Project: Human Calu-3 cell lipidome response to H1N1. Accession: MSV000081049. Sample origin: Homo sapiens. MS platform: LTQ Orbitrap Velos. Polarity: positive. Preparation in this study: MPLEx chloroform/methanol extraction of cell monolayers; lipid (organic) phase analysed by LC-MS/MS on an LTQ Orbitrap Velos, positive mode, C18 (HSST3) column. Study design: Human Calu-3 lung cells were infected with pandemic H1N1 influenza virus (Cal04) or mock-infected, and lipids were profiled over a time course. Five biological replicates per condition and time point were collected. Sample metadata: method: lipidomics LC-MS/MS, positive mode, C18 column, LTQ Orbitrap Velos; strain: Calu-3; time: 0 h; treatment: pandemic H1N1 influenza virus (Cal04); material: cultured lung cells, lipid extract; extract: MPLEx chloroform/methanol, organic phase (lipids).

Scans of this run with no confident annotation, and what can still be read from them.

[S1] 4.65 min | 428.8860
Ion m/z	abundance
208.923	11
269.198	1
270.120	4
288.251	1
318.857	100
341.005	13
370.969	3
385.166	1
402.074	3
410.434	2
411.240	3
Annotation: Reads as inorganic or metal-containing ion. This scan alone may not settle the call.

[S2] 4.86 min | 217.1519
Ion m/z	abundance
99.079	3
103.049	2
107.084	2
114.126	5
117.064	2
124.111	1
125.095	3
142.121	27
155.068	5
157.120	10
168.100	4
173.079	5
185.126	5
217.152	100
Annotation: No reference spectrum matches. No confident formula. Losses from the precursor: CH4O to 185.126, C2H5NO2 to 142.121.

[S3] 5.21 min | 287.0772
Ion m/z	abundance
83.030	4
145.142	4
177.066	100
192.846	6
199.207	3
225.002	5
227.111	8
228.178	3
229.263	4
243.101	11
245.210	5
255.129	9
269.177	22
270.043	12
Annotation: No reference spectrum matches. Candidate ion formulas, none certain: C13H11N4O4+ 0.09.

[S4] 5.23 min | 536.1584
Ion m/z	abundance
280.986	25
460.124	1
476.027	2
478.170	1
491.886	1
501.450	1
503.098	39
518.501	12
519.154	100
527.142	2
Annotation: Reads as siloxane background ion. This scan alone may not settle the call.

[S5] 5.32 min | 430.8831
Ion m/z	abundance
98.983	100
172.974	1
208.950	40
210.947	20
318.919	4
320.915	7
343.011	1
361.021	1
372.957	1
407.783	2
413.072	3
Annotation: Reads as inorganic or metal-containing ion.

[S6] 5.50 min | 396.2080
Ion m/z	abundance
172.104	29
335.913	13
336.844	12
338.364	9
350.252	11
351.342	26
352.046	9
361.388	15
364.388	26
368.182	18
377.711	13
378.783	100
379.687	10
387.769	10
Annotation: Best ion formula, uncertain: C23H27FN3O2+. This scan alone may not settle the call. Much of the strong signal is not assigned to this ion.

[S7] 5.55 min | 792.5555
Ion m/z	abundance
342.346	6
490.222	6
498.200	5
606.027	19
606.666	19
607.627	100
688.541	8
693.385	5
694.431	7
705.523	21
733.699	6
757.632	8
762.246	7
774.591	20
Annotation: Best ion formula, uncertain: C45H79NO8P+. Much of the strong signal is not assigned to this ion.

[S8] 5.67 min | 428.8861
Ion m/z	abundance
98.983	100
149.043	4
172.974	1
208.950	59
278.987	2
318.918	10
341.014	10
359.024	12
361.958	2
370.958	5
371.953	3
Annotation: Reads as inorganic or metal-containing ion.
